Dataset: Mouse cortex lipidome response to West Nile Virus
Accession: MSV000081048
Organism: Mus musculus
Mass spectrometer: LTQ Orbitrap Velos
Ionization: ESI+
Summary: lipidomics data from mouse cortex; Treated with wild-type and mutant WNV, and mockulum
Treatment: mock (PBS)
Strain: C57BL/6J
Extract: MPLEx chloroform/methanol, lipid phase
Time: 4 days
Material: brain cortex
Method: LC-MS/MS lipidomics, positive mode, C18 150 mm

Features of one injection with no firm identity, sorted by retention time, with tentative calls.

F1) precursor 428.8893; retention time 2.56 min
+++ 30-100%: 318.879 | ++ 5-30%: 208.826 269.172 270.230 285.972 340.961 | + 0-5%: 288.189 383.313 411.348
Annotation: Composition C9H16Cl6O4P+; not identified further. This scan alone may not settle the call.

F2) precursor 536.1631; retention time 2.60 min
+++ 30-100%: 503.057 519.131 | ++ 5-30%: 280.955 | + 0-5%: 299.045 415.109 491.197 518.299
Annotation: Likely siloxane background ion. This scan alone may not settle the call. Estimated probability 0.93.

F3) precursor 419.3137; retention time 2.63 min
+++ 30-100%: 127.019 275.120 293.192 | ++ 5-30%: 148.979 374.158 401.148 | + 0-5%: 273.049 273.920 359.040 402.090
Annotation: Tentative composition C26H43O4+. This scan alone may not settle the call. Much of the strong signal is not assigned to this ion.

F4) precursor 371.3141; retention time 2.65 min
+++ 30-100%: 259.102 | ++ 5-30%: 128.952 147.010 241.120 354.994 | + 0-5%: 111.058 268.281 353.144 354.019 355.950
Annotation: Composition C22H43O4+; not identified further. This scan alone may not settle the call. Much of the strong signal is not assigned to this ion.

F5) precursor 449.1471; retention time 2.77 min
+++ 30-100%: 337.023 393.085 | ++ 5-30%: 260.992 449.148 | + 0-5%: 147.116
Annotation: Tentative composition C19H31O8P2+. This scan alone may not settle the call. Estimated probability 0.71.
Possible structures for C19H30O8P2 [M+H]+ (probability): CC(C)(C)c1ccc(OP2(=O)OCC3(COP(=O)(O)OC3)CO2)c(C(C)(C)C)c1: 0.32; not listed: 0.68
Peak assignments: 260.992 C5H11O8P2+; 337.023 C11H15O8P2+; 393.085 C15H23O8P2+ (C4H8 lost); 449.148 C19H31O8P2+ precursor

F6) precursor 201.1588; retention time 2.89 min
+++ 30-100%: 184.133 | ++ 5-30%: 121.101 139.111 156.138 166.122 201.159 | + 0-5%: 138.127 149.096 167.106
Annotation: Tentatively decanediamide, NC(=O)CCCCCCCCC(N)=O or a related isomer (C10H20N2O2, [M+H]+). Class: Fatty Acyls. Estimated probability 0.50.
Possible structures for C10H20N2O2 [M+H]+ (probability): decanediamide, NC(=O)CCCCCCCCC(N)=O: 0.38; 2-methylnonanediamide, CC(CCCCCCC(N)=O)C(N)=O: 0.03; not listed: 0.59
Peak assignments: 121.101 C9H13+ (CH8N2O2 lost); 139.111 C9H15O+ (CH6N2O lost); 156.138 C9H18NO+ (CH3NO lost); 166.122 C10H16NO+ (H2O + NH3 lost); 184.133 C10H18NO2+ (NH3 lost); 201.159 C10H21N2O2+ precursor

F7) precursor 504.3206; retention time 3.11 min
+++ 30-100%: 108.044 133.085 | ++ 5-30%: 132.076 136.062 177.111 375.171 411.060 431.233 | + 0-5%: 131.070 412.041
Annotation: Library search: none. No confident formula. By mass alone: 133.085 C6H13O3+, 108.044 C6H6NO+.

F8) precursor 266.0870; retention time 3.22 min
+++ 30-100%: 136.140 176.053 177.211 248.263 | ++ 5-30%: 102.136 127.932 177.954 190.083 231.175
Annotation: Composition C10H12N5O4+; not identified further. This scan alone may not settle the call. Much of the strong signal is not assigned to this ion.

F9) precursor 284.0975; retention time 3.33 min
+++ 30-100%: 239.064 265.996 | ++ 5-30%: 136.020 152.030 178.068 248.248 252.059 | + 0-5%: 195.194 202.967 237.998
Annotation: C10H14N5O5+; most likely C10H13N5O5 as [M+H]+. No structure assigned. This scan alone may not settle the call. Estimated probability 0.81.
Peak assignments: 239.064 C8H9N5O4+•

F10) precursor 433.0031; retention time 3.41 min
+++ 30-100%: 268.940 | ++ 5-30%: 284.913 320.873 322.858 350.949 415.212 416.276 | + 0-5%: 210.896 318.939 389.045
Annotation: Likely inorganic or metal-containing ion. This scan alone may not settle the call. Estimated probability 0.78.

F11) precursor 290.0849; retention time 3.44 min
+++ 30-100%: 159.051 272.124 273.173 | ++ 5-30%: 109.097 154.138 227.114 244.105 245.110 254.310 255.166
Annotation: Likely inorganic or metal-containing ion. This scan alone may not settle the call. Estimated probability 0.78.

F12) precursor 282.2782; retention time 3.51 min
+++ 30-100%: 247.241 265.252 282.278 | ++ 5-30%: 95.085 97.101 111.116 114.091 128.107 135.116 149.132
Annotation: Tentatively the lipid FA 18:1 amide (C18H35NO, [M+H]+). Estimated probability 0.50.
Peak assignments: 95.085 C7H11+; 97.101 C7H13+; 111.116 C8H15+; 114.091 C6H12NO+; 128.107 C7H14NO+; 135.116 C10H15+; 149.132 C11H17+; 247.241 C18H31+ (H2O + NH3 lost); 265.252 C18H33O+ (NH3 lost); 282.278 C18H36NO+ precursor

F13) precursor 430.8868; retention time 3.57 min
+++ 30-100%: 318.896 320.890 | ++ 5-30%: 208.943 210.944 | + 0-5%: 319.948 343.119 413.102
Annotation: Likely inorganic or metal-containing ion. Estimated probability 0.65.

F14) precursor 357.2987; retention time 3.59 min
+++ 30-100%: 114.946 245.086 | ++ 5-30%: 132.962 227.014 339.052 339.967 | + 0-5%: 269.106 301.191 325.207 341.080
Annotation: Tentative composition C21H41O4+. This scan alone may not settle the call. Much of the strong signal is not assigned to this ion.

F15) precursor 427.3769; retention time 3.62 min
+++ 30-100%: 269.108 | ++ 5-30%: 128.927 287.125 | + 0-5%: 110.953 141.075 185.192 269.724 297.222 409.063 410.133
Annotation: Composition C26H51O4+; not identified further. This scan alone may not settle the call. Much of the strong signal is not assigned to this ion.

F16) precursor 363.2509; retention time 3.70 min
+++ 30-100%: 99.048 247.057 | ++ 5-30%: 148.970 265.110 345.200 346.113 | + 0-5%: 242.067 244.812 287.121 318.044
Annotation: Composition C22H35O4+; not identified further. This scan alone may not settle the call. Much of the strong signal is not assigned to this ion.

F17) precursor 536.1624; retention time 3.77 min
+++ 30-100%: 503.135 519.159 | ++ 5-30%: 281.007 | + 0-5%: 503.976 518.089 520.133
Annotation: Likely siloxane background ion. This scan alone may not settle the call. Estimated probability 0.93.

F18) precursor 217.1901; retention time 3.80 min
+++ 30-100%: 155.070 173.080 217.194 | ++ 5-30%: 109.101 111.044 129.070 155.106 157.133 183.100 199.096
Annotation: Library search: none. No confident formula.

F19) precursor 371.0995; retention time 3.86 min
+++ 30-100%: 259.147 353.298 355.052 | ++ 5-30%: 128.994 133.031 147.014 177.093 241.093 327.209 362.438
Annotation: Likely siloxane background ion. This scan alone may not settle the call. Estimated probability 0.93.

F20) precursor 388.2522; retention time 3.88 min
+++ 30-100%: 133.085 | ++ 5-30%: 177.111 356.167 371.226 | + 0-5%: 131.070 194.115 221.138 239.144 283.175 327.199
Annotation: Likely Octaethylene glycol, OCCOCCOCCOCCOCCOCCOCCOCCO (C16H34O9, [M+NH4]+). Class: Organooxygen compounds. Estimated probability 0.73.
Possible structures for C16H34O9 [M+NH4]+ (probability): Octaethylene glycol, OCCOCCOCCOCCOCCOCCOCCOCCO: 0.73; not listed: 0.27
Peak assignments: 133.085 C6H13O3+ from *CCOCCOCCO; 177.111 C8H17O4+ from *CCOCCOCCOCCO; 371.226 C16H35O9+ (NH3 lost)

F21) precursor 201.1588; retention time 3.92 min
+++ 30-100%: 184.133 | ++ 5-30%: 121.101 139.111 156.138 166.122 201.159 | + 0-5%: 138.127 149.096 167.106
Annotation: Tentatively decanediamide, NC(=O)CCCCCCCCC(N)=O or a related isomer (C10H20N2O2, [M+H]+). Class: Fatty Acyls. Estimated probability 0.50.
Possible structures for C10H20N2O2 [M+H]+ (probability): decanediamide, NC(=O)CCCCCCCCC(N)=O: 0.37; 2-methylnonanediamide, CC(CCCCCCC(N)=O)C(N)=O: 0.03; not listed: 0.60
Peak assignments: 121.101 C9H13+ (CH8N2O2 lost); 139.111 C9H15O+ (CH6N2O lost); 156.138 C9H18NO+ (CH3NO lost); 166.122 C10H16NO+ (H2O + NH3 lost); 184.133 C10H18NO2+ (NH3 lost); 201.159 C10H21N2O2+ precursor

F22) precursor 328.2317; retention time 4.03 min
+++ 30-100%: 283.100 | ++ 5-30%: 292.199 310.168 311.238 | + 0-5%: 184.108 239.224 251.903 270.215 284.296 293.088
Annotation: Tentative composition C14H34NO7+. This scan alone may not settle the call. Much of the strong signal is not assigned to this ion.

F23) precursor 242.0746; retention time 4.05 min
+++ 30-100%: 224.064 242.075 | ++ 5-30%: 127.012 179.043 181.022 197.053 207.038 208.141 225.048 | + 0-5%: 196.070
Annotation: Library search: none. No confident formula. Losses from the precursor: NH3 to 225.048, H2O to 224.064, H2O + NH3 to 207.038, CH3NO to 197.053.

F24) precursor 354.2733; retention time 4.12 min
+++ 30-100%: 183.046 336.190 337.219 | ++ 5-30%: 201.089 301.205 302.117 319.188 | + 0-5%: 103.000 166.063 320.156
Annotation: Composition C19H36N3O3+; not identified further. This scan alone may not settle the call. Much of the strong signal is not assigned to this ion.

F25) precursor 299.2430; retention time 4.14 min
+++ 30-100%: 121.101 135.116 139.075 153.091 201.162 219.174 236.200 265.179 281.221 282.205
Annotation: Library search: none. No confident formula.

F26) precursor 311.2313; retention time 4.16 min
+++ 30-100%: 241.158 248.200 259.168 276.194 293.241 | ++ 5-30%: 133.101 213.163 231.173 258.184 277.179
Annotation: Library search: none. Formula candidates: C17H31N2O3+ (62% of fragment height). Losses from the precursor: H2O + NH3 to 276.194. By mass alone: 133.101 C10H13+.

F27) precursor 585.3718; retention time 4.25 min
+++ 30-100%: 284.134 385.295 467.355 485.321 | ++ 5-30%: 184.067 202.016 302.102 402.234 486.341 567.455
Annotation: Tentative composition C30H53N2O9+. This scan alone may not settle the call. Estimated probability 0.71.
Peak assignments: 284.134 C10H22NO8+; 302.102 C16H16NO5+; 385.295 C22H41O5+; 402.234 C19H34N2O7+•; 485.321 C25H45N2O7+; 486.341 C26H48NO7+ (C4H5NO2 lost)

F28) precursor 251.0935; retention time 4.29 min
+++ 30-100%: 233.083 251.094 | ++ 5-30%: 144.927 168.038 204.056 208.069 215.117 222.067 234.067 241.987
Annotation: C13H16ClN2O+; most likely C13H15ClN2O as [M+H]+. No structure assigned. Estimated probability 0.81.
Peak assignments: 204.056 C12H11ClN+ (CH5NO lost); 215.117 C13H15N2O+ (HCl lost); 222.067 C12H13ClNO+ (CH3N lost); 233.083 C13H14ClN2+ (H2O lost); 234.067 C13H13ClNO+ (NH3 lost); 251.094 C13H16ClN2O+ precursor

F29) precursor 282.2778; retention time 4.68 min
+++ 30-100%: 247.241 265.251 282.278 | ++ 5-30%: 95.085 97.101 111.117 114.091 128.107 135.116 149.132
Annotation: Tentatively the lipid FA 18:1 amide (C18H35NO, [M+H]+). Estimated probability 0.53.
Peak assignments: 95.085 C7H11+; 97.101 C7H13+; 111.117 C8H15+; 114.091 C6H12NO+; 128.107 C7H14NO+; 135.116 C10H15+; 149.132 C11H17+; 247.241 C18H31+ (H2O + NH3 lost); 265.251 C18H33O+ (NH3 lost); 282.278 C18H36NO+ precursor

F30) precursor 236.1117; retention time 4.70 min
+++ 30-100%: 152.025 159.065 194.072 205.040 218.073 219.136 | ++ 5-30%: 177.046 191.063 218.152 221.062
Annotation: Tentative composition C9H18NO6+. This scan alone may not settle the call.
